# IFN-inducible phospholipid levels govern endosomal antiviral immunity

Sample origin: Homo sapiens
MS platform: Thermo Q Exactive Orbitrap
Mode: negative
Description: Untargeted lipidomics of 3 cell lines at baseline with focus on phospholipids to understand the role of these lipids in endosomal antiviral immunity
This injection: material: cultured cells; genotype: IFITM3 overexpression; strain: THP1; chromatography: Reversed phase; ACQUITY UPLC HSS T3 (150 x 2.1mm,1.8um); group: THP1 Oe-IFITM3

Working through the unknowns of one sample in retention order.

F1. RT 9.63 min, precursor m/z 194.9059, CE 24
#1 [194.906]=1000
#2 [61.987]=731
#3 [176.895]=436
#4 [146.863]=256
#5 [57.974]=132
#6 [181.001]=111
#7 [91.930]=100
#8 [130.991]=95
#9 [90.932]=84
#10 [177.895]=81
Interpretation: Likely inorganic or metal-containing ion.

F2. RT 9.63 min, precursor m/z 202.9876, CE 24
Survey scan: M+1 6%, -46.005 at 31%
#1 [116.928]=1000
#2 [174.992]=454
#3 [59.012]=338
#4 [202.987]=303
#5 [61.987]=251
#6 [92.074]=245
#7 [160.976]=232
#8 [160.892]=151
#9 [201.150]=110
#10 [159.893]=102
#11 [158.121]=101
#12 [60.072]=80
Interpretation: Mass differences fit CO to 174.992, C2H2O to 160.976.

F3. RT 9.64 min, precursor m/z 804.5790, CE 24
#1 [281.249]=1000 = C18H33O2-
#2 [730.580]=183
#3 [255.235]=118
#4 [253.220]=112
#5 [59.013]=105
#6 [282.253]=104
#7 [466.687]=74
#8 [347.293]=70
#9 [395.342]=66
#10 [86.067]=56
Interpretation: [M+HCOO]- of PC 34:1, C42H82NO8P. This scan alone may not settle the call. The spectrum may be mixed.

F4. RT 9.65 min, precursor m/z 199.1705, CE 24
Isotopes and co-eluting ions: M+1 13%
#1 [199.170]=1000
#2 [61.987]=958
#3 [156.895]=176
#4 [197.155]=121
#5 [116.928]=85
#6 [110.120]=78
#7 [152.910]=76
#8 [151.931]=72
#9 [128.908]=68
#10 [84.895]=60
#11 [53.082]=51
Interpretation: Likely inorganic or metal-containing ion.

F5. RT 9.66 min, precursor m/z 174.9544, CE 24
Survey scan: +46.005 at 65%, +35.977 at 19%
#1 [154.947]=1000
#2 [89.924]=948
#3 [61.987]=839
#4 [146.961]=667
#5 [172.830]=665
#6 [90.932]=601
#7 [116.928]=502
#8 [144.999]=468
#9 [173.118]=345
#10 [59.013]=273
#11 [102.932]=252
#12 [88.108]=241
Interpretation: Likely inorganic or metal-containing ion.

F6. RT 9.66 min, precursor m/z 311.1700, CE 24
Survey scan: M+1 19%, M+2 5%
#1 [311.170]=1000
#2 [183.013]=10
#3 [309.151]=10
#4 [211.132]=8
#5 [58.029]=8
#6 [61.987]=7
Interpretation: Tentative composition C17H27O3S-. This scan alone may not settle the call.

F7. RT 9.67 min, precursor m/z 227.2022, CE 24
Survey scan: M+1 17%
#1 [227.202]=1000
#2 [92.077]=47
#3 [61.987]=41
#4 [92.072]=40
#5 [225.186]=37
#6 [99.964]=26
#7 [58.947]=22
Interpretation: Tentative composition C14H27O2-. This scan alone may not settle the call.

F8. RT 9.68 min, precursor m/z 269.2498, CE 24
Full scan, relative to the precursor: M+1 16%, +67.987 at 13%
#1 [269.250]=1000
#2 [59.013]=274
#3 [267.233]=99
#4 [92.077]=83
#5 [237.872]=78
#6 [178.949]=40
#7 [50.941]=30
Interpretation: Likely formula C17H34O2 ([M-H]-, ion C17H33O2-).

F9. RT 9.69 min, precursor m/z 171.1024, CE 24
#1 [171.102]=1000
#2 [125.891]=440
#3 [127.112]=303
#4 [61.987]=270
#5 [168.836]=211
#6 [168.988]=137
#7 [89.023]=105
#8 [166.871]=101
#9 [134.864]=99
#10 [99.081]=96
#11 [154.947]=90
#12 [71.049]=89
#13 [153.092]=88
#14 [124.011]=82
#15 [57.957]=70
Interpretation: Mass differences fit CO2 to 127.112. The spectrum may be mixed.

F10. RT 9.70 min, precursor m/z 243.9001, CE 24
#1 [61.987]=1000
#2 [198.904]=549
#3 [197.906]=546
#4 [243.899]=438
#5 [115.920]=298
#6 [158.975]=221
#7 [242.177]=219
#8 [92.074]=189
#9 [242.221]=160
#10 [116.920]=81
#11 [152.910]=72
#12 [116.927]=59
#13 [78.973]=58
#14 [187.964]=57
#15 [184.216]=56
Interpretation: Likely inorganic or metal-containing ion.

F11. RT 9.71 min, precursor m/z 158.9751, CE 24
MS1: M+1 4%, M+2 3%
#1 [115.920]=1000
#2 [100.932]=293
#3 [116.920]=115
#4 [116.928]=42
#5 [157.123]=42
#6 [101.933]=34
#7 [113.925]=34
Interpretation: Likely inorganic or metal-containing ion.

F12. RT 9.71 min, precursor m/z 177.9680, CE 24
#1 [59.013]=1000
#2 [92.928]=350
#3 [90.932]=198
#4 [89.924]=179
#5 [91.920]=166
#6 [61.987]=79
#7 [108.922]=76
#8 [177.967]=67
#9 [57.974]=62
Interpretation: Likely inorganic or metal-containing ion.

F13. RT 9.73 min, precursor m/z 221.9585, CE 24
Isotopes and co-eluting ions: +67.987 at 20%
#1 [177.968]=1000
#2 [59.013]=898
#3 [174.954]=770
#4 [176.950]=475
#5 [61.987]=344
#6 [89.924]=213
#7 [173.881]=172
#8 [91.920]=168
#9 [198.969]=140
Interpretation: Likely inorganic or metal-containing ion.

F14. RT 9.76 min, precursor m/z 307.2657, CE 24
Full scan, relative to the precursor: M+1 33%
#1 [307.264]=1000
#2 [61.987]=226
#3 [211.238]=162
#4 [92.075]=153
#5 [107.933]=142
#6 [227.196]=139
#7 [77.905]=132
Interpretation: Tentative composition C20H35O2-.

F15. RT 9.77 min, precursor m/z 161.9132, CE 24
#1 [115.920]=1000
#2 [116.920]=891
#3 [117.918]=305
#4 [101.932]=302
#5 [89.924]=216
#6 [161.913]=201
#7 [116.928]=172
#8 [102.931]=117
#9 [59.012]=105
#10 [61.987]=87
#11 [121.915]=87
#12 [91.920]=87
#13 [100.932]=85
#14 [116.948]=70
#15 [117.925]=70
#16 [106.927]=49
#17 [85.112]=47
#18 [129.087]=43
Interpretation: Likely inorganic or metal-containing ion.
